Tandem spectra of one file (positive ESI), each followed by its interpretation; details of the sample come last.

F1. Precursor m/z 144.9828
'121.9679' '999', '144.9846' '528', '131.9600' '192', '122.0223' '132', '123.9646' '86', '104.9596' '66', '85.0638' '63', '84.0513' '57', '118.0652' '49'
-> Likely inorganic or metal-containing ion. Confidence 0.80. Retention 487 s.

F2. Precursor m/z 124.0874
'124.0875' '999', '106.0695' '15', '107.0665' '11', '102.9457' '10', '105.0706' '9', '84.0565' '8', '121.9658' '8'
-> Best ion formula, uncertain: C6H10N3+. A better scan would help confirm this. Retention 492 s.

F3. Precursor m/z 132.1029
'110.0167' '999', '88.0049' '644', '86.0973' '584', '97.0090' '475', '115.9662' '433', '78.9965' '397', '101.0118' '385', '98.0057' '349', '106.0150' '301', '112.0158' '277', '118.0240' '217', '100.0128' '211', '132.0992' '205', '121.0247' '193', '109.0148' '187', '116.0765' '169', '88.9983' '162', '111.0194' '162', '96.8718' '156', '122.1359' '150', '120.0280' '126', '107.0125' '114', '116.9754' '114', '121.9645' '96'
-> Losses from the precursor: CH2O2 to 86.0973. Composition C6H14NO2+; not identified further. A better scan would help confirm this. Some main peaks are unassigned, so the spectrum may be mixed. Retention 486 s.

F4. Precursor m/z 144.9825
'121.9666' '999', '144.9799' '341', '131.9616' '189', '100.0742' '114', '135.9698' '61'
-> Best ion formula, uncertain: C5H2N2NaS+. Some main peaks are unassigned, so the spectrum may be mixed. Retention 491 s.

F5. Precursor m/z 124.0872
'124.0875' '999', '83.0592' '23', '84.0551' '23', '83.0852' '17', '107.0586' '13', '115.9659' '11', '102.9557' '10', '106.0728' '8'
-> Composition C6H10N3+; not identified further. A better scan would help confirm this. Retention 486 s.

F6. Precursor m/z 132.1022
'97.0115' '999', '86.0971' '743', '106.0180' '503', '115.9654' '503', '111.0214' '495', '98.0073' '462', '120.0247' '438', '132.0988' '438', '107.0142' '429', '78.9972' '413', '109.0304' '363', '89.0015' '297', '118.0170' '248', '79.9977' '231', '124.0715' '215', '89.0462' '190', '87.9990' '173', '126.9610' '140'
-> Losses from the precursor: CH2O2 to 86.0971. Likely formula C6H13NO2 ([M+H]+, ion C6H14NO2+). Some main peaks are unassigned, so the spectrum may be mixed. Retention 493 s.

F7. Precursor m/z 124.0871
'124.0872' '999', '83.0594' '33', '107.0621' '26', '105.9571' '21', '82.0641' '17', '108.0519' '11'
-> Composition C6H10N3+; not identified further. Retention 487 s.

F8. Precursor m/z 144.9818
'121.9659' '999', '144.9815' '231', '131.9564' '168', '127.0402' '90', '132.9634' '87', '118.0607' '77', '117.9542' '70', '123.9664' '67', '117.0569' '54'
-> Likely inorganic or metal-containing ion. Confidence 0.80. Retention 488 s.

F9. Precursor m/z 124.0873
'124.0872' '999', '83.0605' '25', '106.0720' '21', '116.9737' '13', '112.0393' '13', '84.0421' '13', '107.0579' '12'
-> Composition C6H10N3+; not identified further. A better scan would help confirm this. Retention 493 s.

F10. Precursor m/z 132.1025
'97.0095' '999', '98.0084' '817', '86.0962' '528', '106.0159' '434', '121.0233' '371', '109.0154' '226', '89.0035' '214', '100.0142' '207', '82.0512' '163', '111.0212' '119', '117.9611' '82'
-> Losses from the precursor: CH2O2 to 86.0962. Likely formula C6H13NO2 ([M+H]+, ion C6H14NO2+). Some main peaks are unassigned, so the spectrum may be mixed. Retention 488 s.

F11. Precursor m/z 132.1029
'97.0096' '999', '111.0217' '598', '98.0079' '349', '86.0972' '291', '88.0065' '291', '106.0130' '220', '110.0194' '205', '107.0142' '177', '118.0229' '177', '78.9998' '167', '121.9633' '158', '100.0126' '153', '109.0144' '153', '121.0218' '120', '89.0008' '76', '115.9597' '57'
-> Losses from the precursor: CH2O2 to 86.0972. Composition C6H14NO2+; not identified further. A better scan would help confirm this. Some main peaks are unassigned, so the spectrum may be mixed. Retention 490 s.

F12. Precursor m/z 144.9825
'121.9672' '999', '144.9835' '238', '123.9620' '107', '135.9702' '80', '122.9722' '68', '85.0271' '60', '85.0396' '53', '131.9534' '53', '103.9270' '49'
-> Best ion formula, uncertain: C5H2N2NaS+. A better scan would help confirm this. Some main peaks are unassigned, so the spectrum may be mixed. Retention 490 s.

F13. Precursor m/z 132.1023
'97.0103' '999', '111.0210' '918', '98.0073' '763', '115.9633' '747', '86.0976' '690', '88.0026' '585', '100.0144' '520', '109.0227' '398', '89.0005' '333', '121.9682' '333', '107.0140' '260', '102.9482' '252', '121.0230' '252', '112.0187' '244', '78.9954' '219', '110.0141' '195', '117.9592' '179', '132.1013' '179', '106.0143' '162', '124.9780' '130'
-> Losses from the precursor: CH2O2 to 86.0976. Composition C6H14NO2+; not identified further. A better scan would help confirm this. Some main peaks are unassigned, so the spectrum may be mixed. Retention 494 s.

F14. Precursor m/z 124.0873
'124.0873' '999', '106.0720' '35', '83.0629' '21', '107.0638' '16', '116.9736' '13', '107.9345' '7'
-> Best ion formula, uncertain: C6H10N3+. This spectrum alone may not be enough to confirm it. Retention 487 s.

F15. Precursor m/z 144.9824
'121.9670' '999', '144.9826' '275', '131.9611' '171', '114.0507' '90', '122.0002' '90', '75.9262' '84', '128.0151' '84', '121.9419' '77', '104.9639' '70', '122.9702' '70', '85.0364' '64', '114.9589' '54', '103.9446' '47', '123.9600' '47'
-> Likely inorganic or metal-containing ion. Confidence 0.80. Retention 489 s.

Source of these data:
Mass spectrometer: maXis
Run type: blank
Method: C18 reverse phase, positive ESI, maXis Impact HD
Dataset: HMP cultures full set
